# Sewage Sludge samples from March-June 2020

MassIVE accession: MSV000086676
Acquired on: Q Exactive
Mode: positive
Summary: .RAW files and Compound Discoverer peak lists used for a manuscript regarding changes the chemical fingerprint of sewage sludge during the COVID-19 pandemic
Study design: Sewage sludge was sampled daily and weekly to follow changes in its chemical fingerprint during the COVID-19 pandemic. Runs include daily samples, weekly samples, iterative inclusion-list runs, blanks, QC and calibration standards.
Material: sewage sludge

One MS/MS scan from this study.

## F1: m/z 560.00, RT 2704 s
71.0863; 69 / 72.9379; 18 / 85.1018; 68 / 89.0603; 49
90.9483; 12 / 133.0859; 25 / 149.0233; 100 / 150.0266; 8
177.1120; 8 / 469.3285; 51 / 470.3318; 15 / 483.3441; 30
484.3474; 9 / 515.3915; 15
Fragments with one fitting formula: 89.0603 C4H9O2+, 85.1018 C6H13+, 71.0863 C5H11+. Often a marker: 89.0603 (polyethylene glycol unit); isomers are possible. No confident formula. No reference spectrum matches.
